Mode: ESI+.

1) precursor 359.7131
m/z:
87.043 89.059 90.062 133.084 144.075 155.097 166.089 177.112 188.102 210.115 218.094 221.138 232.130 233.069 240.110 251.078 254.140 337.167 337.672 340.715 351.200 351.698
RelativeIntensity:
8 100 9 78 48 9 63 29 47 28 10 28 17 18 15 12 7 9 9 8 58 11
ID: Fragments with one fitting formula: 89.059 C4H9O2+, 87.043 C4H7O2+. Possible markers: 89.059 (polyethylene glycol unit). Retention time: 184 s.

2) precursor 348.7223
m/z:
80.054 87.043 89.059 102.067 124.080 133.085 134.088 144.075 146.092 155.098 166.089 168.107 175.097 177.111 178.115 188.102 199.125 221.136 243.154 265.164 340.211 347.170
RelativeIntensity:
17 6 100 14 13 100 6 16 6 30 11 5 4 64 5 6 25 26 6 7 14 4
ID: Fragments with one fitting formula: 144.075 C5H10N3O2+, 89.059 C4H9O2+, 87.043 C4H7O2+. Possible markers: 89.059 (polyethylene glycol unit). Retention time: 185 s.

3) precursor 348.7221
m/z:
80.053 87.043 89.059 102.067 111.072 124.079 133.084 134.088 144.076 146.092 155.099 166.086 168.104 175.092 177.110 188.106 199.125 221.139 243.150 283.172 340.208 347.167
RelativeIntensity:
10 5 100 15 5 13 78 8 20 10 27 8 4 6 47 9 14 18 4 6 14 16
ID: Fragments with one fitting formula: 89.059 C4H9O2+. Possible markers: 89.059 (polyethylene glycol unit). Retention time: 184 s.

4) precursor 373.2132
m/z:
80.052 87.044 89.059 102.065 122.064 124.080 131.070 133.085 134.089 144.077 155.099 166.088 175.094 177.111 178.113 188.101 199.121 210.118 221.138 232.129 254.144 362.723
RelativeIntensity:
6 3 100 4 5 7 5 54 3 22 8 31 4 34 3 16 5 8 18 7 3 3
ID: Probably not a sample metabolite as such: magnesium adduct ion, MgC11H33N4O8+. Retention time: 187 s.

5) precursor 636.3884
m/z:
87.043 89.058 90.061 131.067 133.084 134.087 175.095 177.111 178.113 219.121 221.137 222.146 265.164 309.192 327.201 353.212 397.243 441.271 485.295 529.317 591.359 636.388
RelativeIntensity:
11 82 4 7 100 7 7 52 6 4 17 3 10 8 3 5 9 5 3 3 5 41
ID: Fragments with one fitting formula: 89.058 C4H9O2+, 87.043 C4H7O2+. Possible markers: 89.058 (polyethylene glycol unit). Retention time: 181 s.

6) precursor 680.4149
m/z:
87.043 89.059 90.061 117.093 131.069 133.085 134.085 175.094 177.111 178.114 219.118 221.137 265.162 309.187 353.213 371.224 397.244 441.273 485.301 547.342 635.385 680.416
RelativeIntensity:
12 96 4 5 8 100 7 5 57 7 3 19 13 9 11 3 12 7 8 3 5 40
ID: Tentatively HO-PEG15-OH, OCCOCCOCCOCCOCCOCCOCCOCCOCCOCCOCCOCCOCCOCCOCCO (C30H62O16, [M+H]+). What was isolated is the M+1 isotope of that ion. Retention time: 185 s.

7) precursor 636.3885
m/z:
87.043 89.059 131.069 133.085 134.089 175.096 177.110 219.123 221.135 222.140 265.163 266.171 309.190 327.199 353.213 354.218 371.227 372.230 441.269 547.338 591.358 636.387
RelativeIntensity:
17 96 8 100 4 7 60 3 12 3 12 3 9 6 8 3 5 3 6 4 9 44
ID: Fragments with one fitting formula: 89.059 C4H9O2+, 87.043 C4H7O2+. Possible markers: 89.059 (polyethylene glycol unit). Retention time: 182 s.

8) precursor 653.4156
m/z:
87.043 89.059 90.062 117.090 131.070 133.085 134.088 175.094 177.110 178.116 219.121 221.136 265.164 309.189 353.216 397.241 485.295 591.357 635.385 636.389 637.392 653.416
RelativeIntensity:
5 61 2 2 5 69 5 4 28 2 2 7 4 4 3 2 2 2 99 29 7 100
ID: Fragments with one fitting formula: 89.059 C4H9O2+, 87.043 C4H7O2+. Possible markers: 89.059 (polyethylene glycol unit). Retention time: 180 s.

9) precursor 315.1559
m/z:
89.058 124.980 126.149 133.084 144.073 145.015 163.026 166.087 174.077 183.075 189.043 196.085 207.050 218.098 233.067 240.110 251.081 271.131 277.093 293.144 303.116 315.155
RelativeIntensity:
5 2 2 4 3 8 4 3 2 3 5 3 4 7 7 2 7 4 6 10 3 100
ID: Tentative composition C19H23O4+. This scan alone may not settle the call. Retention time: 178 s.

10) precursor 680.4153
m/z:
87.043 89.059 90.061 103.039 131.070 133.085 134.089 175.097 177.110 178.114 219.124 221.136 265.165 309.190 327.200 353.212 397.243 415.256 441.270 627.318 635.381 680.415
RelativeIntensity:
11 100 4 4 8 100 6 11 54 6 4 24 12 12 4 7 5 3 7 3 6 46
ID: Tentatively HO-PEG15-OH, OCCOCCOCCOCCOCCOCCOCCOCCOCCOCCOCCOCCOCCOCCOCCO (C30H62O16, [M+H]+). What was isolated is the M+1 isotope of that ion. Retention time: 184 s.

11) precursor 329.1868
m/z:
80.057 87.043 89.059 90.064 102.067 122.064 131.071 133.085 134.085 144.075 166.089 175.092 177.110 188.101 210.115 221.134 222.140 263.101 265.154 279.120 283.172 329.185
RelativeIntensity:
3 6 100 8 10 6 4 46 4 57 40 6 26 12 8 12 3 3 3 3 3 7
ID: Fragments with one fitting formula: 144.075 C5H10N3O2+, 89.059 C4H9O2+, 87.043 C4H7O2+. Possible markers: 89.059 (polyethylene glycol unit). Retention time: 181 s.

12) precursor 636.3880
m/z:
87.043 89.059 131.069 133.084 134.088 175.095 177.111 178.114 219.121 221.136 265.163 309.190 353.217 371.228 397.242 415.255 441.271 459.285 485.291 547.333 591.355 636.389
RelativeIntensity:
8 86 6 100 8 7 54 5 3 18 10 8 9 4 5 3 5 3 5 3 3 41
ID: Fragments with one fitting formula: 89.059 C4H9O2+, 87.043 C4H7O2+. Possible markers: 89.059 (polyethylene glycol unit). Retention time: 180 s.

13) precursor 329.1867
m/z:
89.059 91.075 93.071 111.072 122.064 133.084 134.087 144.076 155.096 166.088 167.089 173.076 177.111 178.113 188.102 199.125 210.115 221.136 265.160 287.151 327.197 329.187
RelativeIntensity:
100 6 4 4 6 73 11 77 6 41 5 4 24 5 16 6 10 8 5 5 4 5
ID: Fragments with one fitting formula: 91.075 C4H11O2+, 89.059 C4H9O2+. Possible markers: 89.059 (polyethylene glycol unit). Retention time: 180 s.

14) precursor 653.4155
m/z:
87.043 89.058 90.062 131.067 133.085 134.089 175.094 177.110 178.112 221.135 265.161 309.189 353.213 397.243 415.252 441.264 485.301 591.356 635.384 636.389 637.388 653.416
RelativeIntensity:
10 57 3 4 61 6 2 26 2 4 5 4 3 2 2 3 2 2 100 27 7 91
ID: Fragments with one fitting formula: 89.058 C4H9O2+, 87.043 C4H7O2+. Possible markers: 89.058 (polyethylene glycol unit). Retention time: 179 s.

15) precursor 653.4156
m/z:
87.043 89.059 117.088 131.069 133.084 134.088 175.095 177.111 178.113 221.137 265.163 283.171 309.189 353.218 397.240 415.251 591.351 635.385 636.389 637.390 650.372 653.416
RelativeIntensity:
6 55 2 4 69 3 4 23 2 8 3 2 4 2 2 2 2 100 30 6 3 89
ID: Tentative formulas, best first: C31H61N2O12+ (score 0.12, explains 89%). Fragments with one fitting formula: 89.059 C4H9O2+, 87.043 C4H7O2+. Possible markers: 89.059 (polyethylene glycol unit). Retention time: 182 s.

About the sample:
Source: Homo sapiens
Instrument: maXis impact HD
Sample: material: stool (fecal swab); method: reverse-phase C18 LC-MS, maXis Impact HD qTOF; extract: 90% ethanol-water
Project: American Gut Phase 1 - Metabolomics
Accession: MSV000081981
